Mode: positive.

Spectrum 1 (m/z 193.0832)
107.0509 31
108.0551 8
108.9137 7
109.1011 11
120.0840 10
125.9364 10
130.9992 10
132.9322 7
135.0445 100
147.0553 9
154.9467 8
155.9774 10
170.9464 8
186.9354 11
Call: Ion formula probably C9H14NaO3+. A better scan would help confirm this. Retention time: 2.5 min.

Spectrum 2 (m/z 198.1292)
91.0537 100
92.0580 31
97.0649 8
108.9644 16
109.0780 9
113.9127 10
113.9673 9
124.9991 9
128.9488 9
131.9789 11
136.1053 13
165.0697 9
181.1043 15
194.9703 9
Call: The ion is C14H16N+. A better scan would help confirm this. Confidence 0.97. Retention time: 2.6 min.

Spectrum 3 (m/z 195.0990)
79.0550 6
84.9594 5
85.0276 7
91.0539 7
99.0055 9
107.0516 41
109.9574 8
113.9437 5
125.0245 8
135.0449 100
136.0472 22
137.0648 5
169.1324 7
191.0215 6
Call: By mass alone: 85.0276 C4H5O2+. Retention time: 3.0 min.

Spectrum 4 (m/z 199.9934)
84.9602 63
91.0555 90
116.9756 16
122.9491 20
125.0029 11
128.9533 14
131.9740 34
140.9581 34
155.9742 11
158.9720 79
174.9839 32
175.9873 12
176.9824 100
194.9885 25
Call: Reads as inorganic or metal-containing ion. Confidence 0.65. Retention time: 3.1 min.

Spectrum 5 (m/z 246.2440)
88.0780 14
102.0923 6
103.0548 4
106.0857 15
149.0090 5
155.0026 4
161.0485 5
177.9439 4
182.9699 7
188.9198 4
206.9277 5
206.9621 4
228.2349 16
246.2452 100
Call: By mass alone: 106.0857 C4H12NO2+, 102.0923 C5H12NO+. Retention time: 3.6 min.

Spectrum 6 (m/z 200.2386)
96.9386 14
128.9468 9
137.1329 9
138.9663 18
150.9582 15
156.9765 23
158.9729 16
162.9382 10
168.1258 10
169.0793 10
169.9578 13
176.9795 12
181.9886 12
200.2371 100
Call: Ion formula probably C13H30N+. A better scan would help confirm this. Much of the strong signal is not assigned to this ion. Retention time: 3.8 min.

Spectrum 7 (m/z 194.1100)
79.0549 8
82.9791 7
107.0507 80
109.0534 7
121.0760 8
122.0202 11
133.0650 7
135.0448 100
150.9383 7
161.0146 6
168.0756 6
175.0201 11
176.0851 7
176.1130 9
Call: Unassigned. Retention time: 4.2 min.

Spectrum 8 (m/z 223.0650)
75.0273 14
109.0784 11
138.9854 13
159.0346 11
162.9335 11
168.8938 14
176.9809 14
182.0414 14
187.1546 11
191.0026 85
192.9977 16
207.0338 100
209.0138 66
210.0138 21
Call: Ion formula probably C9H19S3+. A better scan would help confirm this. Much of the strong signal is not assigned to this ion. Retention time: 4.5 min.

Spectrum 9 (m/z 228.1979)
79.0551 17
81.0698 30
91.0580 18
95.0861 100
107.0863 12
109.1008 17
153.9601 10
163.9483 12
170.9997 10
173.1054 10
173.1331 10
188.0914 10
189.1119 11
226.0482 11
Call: By mass alone: 95.0861 C7H11+. Retention time: 4.5 min.

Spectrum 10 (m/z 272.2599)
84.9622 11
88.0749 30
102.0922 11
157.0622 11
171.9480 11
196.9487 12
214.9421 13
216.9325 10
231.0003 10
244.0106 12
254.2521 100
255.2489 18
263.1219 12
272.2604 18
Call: The ion is C16H34NO2+. A better scan would help confirm this. Retention time: 4.5 min.

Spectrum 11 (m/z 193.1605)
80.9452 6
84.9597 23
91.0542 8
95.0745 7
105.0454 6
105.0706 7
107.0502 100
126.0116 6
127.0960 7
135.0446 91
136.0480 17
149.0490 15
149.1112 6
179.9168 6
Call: By mass alone: 105.0706 C8H9+, 91.0542 C7H7+. Retention time: 4.6 min.

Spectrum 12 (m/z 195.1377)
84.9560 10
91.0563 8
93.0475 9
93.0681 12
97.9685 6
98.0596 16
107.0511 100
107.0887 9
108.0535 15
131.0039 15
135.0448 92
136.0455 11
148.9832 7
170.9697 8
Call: Ion formula probably C12H19O2+. A better scan would help confirm this. Much of the strong signal is not assigned to this ion. Retention time: 4.7 min.

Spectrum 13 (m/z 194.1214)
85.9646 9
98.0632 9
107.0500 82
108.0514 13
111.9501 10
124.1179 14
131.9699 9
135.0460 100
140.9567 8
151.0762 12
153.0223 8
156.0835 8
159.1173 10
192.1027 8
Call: Not annotated. Retention time: 4.8 min.

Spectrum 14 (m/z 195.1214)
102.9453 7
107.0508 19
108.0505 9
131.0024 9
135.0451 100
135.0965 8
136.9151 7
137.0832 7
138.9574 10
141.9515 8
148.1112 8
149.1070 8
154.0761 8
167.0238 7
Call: Ion formula probably C11H16NO2+. What was isolated is the M+1 isotope of that ion. Retention time: 5.1 min.

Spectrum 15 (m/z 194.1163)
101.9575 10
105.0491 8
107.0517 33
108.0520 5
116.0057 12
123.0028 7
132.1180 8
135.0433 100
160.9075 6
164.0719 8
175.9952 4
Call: Mass differences fit C3H9N to 135.0433. The ion is C11H16NO2+. A better scan would help confirm this. Confidence 0.98. Retention time: 5.3 min.
Possible structures for C11H16NO2 [M]+ (probability): (4-carboxyphenyl)methyl-trimethylazanium, C[N+](C)(C)Cc1ccc(C(=O)O)cc1: 0.24 | none of these: 0.76

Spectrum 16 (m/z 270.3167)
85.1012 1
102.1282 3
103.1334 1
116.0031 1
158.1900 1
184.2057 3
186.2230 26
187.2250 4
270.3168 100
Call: The ion is C18H40N+. A better scan would help confirm this. Retention time: 5.4 min.

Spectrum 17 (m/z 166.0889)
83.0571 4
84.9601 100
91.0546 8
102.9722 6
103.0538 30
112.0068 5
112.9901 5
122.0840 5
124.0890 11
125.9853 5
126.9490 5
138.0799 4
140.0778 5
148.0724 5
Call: No confident match or formula. Retention time: 5.7 min.

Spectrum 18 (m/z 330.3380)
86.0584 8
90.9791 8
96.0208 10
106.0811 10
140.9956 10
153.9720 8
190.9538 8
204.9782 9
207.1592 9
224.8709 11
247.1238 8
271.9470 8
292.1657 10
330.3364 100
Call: Ion formula probably C20H44NO2+. A better scan would help confirm this. Retention time: 5.7 min.

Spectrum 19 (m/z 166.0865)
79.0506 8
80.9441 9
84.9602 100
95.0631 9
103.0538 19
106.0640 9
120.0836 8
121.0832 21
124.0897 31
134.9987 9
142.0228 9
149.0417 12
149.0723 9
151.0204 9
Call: The ion is C9H12NO2+. Much of the strong signal is not assigned to this ion. Retention time: 6.0 min.

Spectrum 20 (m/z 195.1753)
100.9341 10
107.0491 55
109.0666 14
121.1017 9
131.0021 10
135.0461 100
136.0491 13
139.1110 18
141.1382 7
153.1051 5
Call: Ion C13H23O+, likely [M+H]+ of C13H22O; structure open. Much of the strong signal is not assigned to this ion. Retention time: 6.1 min.

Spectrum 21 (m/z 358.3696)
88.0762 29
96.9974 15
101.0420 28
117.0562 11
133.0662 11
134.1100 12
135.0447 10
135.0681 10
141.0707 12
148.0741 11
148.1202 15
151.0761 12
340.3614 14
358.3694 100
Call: Ion formula probably C22H48NO2+. A better scan would help confirm this. Retention time: 6.2 min.

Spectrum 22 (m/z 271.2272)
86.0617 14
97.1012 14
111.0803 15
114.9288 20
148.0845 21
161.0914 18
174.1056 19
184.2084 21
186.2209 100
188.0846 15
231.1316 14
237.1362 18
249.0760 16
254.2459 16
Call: By mass alone: 97.1012 C7H13+. Retention time: 6.4 min.

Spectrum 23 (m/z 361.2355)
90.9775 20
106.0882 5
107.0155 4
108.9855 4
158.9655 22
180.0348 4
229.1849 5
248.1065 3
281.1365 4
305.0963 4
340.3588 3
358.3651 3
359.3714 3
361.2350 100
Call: Ion formula probably C20H34NaO4+. A better scan would help confirm this. Retention time: 6.4 min.

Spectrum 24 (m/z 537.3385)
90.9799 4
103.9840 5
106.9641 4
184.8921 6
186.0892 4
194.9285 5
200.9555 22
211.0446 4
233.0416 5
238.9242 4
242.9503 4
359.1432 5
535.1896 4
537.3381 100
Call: Ion formula probably C28H50NaO8+. A better scan would help confirm this. Retention time: 6.4 min.

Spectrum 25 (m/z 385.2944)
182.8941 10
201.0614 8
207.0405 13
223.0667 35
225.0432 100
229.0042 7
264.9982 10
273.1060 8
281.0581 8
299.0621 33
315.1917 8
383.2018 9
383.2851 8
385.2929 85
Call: Reads as siloxane background ion. A better scan would help confirm this. Confidence 0.93. Retention time: 6.5 min.

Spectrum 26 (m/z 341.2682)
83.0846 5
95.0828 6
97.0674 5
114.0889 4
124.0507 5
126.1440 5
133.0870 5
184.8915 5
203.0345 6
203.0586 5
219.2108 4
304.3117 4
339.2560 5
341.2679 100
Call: Ion formula probably C20H37O4+. A better scan would help confirm this. Retention time: 6.6 min.

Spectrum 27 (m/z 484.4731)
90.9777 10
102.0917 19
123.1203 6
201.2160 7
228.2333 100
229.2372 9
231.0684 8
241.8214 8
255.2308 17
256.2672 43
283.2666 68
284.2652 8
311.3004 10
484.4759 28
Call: The ion is C30H62NO3+. A better scan would help confirm this. Confidence 0.94. Retention time: 6.6 min.

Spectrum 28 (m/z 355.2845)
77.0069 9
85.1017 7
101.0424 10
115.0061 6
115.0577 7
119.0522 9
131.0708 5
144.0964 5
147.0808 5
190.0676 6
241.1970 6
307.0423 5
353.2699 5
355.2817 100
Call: By mass alone: 131.0708 C6H11O3+, 85.1017 C6H13+. Retention time: 6.7 min.

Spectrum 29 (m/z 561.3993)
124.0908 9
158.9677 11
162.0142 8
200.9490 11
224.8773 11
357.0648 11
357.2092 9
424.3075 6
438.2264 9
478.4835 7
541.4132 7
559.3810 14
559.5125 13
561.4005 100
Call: Ion formula probably C28H58NaO9+. A better scan would help confirm this. Retention time: 6.7 min.

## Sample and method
Instrument: maXis
Study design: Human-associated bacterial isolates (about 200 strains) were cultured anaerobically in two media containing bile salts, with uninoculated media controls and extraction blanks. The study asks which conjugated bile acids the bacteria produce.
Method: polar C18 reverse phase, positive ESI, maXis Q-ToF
Run type: blank
Dataset: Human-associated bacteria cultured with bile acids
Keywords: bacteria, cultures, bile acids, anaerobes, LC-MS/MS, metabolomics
